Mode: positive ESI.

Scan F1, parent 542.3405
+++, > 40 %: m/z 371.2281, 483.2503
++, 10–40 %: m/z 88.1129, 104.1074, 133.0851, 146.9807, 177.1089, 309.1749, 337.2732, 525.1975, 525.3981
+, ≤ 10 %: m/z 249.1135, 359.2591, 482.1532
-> Small ions: 104.1074 C5H14NO+, 88.1129 C5H14N+. No formula scored well. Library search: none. Retention time: 1.3 min.

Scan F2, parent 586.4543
+++, > 40 %: m/z 586.4540 [C29H64NO10+ (precursor)]
++, 10–40 %: m/z 415.2547 [C18H39O10+], 569.4263 [C29H61O10+ (loss of NH3)]
+, ≤ 10 %: m/z 89.0603 [C4H9O2+], 131.0744, 133.0861 [C6H13O3+], 177.1117 [C8H17O4+], 221.1415 [C13H19NO2+•], 265.1755, 327.1953, 371.2280 [C16H35O9+], 504.3125, 525.4009, 526.2935
-> [M+NH4]+ of C29H60O10; a weak lead is CCCCCCCCCCCOCCOCCOCCOCCOCCOCCOCCOCCOCCO or something close to it. Retention time: 1.3 min.
Structure candidates for C29H60O10 [M+NH4]+, most likely first: CCCCCCCCCCCOCCOCCOCCOCCOCCOCCOCCOCCOCCO, p=24% | CCCCCCCCCC(C)OCCOCCOCCOCCOCCOCCOCCOCCOCCO (in silico), p=5% | something else, p=71%

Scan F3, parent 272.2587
+++, > 40 %: m/z 212.2373 [C14H30N+ (loss of C2H4O2)], 272.2583 [C16H34NO2+ (precursor)]
++, 10–40 %: m/z 87.0442 [C4H7O2+]
+, ≤ 10 %: m/z 57.0706, 219.1399, 219.2054, 230.2537, 237.2164, 254.2046, 254.2159, 254.2462, 255.1191, 255.1909, 255.2300 [C16H31O2+ (loss of NH3)]
-> [M+H]+ of C16H33NO2; a weak lead is N-dodecyl-N-(2-hydroxyethyl)acetamide, CCCCCCCCCCCCN(CCO)C(C)=O or something close to it. A better scan would help confirm this. Retention time: 1.3 min.
Structure candidates for C16H33NO2 [M+H]+, most likely first: N-dodecyl-N-(2-hydroxyethyl)acetamide, CCCCCCCCCCCCN(CCO)C(C)=O, p=58% | something else, p=42%

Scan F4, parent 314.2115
+++, > 40 %: m/z 119.0851 [C9H11+]
++, 10–40 %: m/z 279.1736 [C20H23O+ (loss of H2O + NH3)], 314.2137 [C20H28NO2+ (precursor)]
+, ≤ 10 %: m/z 91.0547, 149.0227, 150.0257, 161.0957, 191.1071, 235.1493, 249.1651 [C19H21+ (loss of CH7NO2)], 261.1659, 279.2308, 297.2403
-> C20H28NO2+; most likely C20H24O2 as [M+NH4]+. No structure assigned. Retention time: 1.3 min.

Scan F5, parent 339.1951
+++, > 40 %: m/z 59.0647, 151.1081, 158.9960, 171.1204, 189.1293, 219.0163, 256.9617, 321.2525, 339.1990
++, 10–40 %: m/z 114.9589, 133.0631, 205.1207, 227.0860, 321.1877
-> Tentative composition C22H27O3+. Retention time: 1.3 min.

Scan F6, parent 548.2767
+++, > 40 %: m/z 548.2776 [C27H44NNaO7P+ (precursor)]
++, 10–40 %: m/z 505.2339 [C25H39NaO7P+ (loss of C2H5N)]
+, ≤ 10 %: m/z 118.1244, 119.0835, 184.0725, 407.2580, 425.2740, 466.2379 [C24H37NO6P+ (loss of C3H7NaO)], 475.1244, 475.1443, 487.2224 [C25H37NaO6P+ (loss of C2H7NO)], 531.1914, 531.3497, 531.3765
-> Tentative composition C27H44NNaO7P+. Another ion of the same compound would help confirm this. Retention time: 1.3 min.

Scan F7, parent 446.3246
+++, > 40 %: m/z 387.2504 [C22H36NaO4+ (loss of C3H9N)], 446.3262 [C25H45NNaO4+ (precursor)]
+, ≤ 10 %: m/z 268.2673, 415.1877, 429.2266
-> A weak lead: CAR 18:2, C25H45NO4, [M+Na]+. A better scan would help confirm this. Retention time: 1.4 min.

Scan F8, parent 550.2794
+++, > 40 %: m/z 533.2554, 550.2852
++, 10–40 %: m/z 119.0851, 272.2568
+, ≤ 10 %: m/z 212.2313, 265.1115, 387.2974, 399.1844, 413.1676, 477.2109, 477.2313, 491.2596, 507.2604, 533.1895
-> Small ions: 119.0851 C9H11+. No formula scored well. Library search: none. Retention time: 1.4 min.

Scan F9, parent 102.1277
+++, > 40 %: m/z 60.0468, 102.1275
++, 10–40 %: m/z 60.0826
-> Tentative composition C6H16N+. Retention time: 1.4 min.

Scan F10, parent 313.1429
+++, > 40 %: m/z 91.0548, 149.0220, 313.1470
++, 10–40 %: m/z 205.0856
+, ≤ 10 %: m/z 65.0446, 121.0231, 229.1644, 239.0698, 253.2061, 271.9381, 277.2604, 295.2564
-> Candidate ion formulas, none certain: C19H21O4+ (55% of fragment height). Top candidate: [M+H]+ of C19H20O4. Assuming C19H21O4+: fragments: 205.0856 C12H13O3+, 149.0220 C8H5O3+, 91.0548 C7H7+. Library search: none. Retention time: 1.4 min.

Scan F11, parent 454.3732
+++, > 40 %: m/z 283.1752 [C12H27O7+], 437.3442 [C23H49O7+ (loss of NH3)], 454.3742 [C23H52NO7+ (precursor)]
++, 10–40 %: m/z 133.0852 [C6H13O3+]
+, ≤ 10 %: m/z 89.0598 [C4H9O2+], 177.1104, 239.1507, 243.2320, 313.2672, 339.2924, 353.1777, 395.2569, 413.2621, 437.4316
-> [M+NH4]+ of C23H48O7; a weak lead is CCCCCCCCCCCOCCOCCOCCOCCOCCOCCO or something close to it. Retention time: 1.4 min.
Structure candidates for C23H48O7 [M+NH4]+, most likely first: CCCCCCCCCCCOCCOCCOCCOCCOCCOCCO, p=39% | CCCCCCCCCC(C)OCCOCCOCCOCCOCCOCCO (in silico), p=3% | something else, p=58%

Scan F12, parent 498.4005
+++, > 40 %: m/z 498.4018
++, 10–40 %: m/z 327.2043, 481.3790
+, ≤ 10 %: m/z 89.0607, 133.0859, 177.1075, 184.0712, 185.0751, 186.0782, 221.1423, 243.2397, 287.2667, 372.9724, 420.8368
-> Ion formula C25H56NO8+; adduct and structure open. A better scan would help confirm this. Retention time: 1.4 min.

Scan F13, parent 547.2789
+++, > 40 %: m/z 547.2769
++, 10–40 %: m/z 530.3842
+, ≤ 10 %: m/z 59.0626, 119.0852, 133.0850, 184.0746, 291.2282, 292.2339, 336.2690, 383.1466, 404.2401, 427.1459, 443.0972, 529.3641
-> Small ions: 119.0852 C9H11+. No formula scored well. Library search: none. Retention time: 1.5 min.

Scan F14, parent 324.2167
+++, > 40 %: m/z 149.0220 [C8H5O3+], 279.1587 [C16H23O4+ (loss of C2H7N)], 324.2176 [C18H30NO4+ (precursor)]
++, 10–40 %: m/z 205.0847
+, ≤ 10 %: m/z 121.0269, 151.1077, 279.0918, 289.1895
-> C18H30NO4+; most likely C18H26O4 as [M+NH4]+. No structure assigned. A better scan would help confirm this. Retention time: 1.5 min.
Structure candidates for C18H26O4 [M+NH4]+, most likely first: 1-O-butyl 4-O-hexyl benzene-1,4-dicarboxylate, CCCCCCOC(=O)c1ccc(C(=O)OCCCC)cc1, p=9% | 1-O-butyl 2-O-hexyl benzene-1,2-dicarboxylate, CCCCCCOC(=O)c1ccccc1C(=O)OCCCC, p=5% | 1-O-butyl 3-O-hexyl benzene-1,3-dicarboxylate, CCCCCCOC(=O)c1cccc(C(=O)OCCCC)c1, p=3% | something else, p=83%

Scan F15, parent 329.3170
+++, > 40 %: m/z 268.2635 [C17H34NO+ (loss of C2H7NO)], 329.3144 [C19H41N2O2+ (precursor)]
+, ≤ 10 %: m/z 98.9837, 174.9915, 187.1113, 252.9974
-> [M+H]+ of C19H40N2O2; a weak lead is N,N-dimethyl-3-(tetradecanoylamino)propan-1-amine oxide, CCCCCCCCCCCCCC(=O)NCCC[N+](C)(C)[O-] or something close to it. Class: Fatty Acyls. Retention time: 1.5 min.
Structure candidates for C19H40N2O2 [M+H]+, most likely first: N,N-dimethyl-3-(tetradecanoylamino)propan-1-amine oxide, CCCCCCCCCCCCCC(=O)NCCC[N+](C)(C)[O-], p=56% | something else, p=44%

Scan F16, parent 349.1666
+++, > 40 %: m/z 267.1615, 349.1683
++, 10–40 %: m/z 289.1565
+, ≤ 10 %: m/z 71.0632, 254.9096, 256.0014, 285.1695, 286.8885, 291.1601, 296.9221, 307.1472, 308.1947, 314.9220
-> Candidate ion formulas, none certain: C20H21N4O2+ (42% of fragment height). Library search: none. Retention time: 1.5 min.

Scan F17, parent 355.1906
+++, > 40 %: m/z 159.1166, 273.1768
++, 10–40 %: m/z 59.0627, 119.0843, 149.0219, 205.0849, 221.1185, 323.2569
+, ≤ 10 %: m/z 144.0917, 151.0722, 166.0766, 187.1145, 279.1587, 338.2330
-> Tentative composition C22H27O4+. Another ion of the same compound would help confirm this. Retention time: 1.5 min.

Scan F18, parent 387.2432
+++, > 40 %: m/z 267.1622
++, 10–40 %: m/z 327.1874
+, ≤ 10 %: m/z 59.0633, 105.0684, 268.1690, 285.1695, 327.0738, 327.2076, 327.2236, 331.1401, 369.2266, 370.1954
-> Candidate ion formulas, none certain: C18H35N4O3S+ (54% of fragment height). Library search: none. Retention time: 1.5 min.

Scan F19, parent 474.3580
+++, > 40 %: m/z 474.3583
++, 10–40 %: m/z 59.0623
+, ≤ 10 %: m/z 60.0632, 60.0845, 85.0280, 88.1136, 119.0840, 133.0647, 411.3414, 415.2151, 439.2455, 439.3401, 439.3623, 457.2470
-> Tentative composition C29H48NO4+. A better scan would help confirm this. Retention time: 1.5 min.

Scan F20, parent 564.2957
+++, > 40 %: m/z 547.2676 [C33H39O7+ (loss of NH3)], 564.2960 [C33H42NO7+ (precursor)]
++, 10–40 %: m/z 119.0843 [C9H11+], 413.1976
+, ≤ 10 %: m/z 133.0640 [C9H9O+], 279.1230 [C15H19O5+]
-> Tentative composition C33H42NO7+. Retention time: 1.5 min.

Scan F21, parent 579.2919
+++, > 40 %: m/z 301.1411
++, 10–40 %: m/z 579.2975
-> Tentative composition C32H44NaO8+. Retention time: 1.5 min.

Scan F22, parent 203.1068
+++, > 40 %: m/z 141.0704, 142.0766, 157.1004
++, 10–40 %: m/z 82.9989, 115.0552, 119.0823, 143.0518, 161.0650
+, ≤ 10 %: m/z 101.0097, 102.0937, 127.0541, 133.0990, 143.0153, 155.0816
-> Losses from the precursor: CH2O2 to 157.1004. Candidate ion formulas, none certain: C13H15O2+ (40% of fragment height). Assuming C13H15O2+: main product ions: 157.1004 C12H13+, 141.0704 C11H9+, 127.0541 C10H7+. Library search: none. Retention time: 1.5 min.

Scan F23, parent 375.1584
+++, > 40 %: m/z 157.1015 [C12H13+], 173.0569 [C9H10NaO2+], 375.1547 [C22H24NaO4+ (precursor)]
++, 10–40 %: m/z 142.0784 [C11H10+•], 225.0883 [C13H14NaO2+], 256.9656, 274.1686
+, ≤ 10 %: m/z 59.0665, 97.0759, 115.0531 [C9H7+], 340.2648, 358.1950, 366.7818, 371.2282
-> C22H24NaO4+; most likely C22H24O4 as [M+Na]+. No structure assigned. Retention time: 1.5 min.

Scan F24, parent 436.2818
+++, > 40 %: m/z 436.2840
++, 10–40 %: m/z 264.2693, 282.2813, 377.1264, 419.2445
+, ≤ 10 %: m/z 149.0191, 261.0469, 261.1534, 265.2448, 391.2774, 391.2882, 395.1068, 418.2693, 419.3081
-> Ion formula C21H43NO6P+; adduct and structure open. A better scan would help confirm this. Retention time: 1.5 min.

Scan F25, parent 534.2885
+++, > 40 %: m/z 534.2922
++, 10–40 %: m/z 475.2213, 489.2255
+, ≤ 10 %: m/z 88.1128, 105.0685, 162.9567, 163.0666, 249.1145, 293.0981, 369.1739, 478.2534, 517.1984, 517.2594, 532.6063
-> Losses from the precursor: NH3 to 517.2594. Small ions: 88.1128 C5H14N+. No formula scored well. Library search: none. Retention time: 1.5 min.

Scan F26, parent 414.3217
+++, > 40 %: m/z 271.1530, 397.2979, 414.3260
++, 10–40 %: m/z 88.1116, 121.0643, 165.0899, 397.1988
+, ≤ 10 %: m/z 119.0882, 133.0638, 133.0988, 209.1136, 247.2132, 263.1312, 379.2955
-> Small ions: 88.1116 C5H14N+. No formula scored well. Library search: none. Retention time: 1.6 min.

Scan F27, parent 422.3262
+++, > 40 %: m/z 363.2514 [C20H36NaO4+ (loss of C3H9N)], 422.3257 [C23H45NNaO4+ (precursor)]
+, ≤ 10 %: m/z 144.1069, 239.1459, 362.1120, 362.1781, 369.3308, 387.3137, 405.1514, 405.2452
-> Tentative composition C23H45NNaO4+. Class: Fatty Acyls. A better scan would help confirm this. Retention time: 1.6 min.

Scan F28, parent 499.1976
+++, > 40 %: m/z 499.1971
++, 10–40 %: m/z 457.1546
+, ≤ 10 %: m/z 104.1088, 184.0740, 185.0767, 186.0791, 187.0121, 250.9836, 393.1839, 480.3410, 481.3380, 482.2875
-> Tentative composition C22H38NaO7P2+. Another ion of the same compound would help confirm this. Retention time: 1.6 min.

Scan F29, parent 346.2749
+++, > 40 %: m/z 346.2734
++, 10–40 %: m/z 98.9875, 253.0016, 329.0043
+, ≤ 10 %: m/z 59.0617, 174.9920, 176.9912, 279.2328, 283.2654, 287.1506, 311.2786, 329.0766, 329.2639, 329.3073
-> Tentative composition C22H36NO2+. A better scan would help confirm this. Retention time: 1.6 min.

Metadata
Organism or sample type: Mus musculus
Run details: treatment: high-fat diet plus streptozotocin; material: sciatic nerve; time: 16 weeks of age; strain: C57BL/6
Project: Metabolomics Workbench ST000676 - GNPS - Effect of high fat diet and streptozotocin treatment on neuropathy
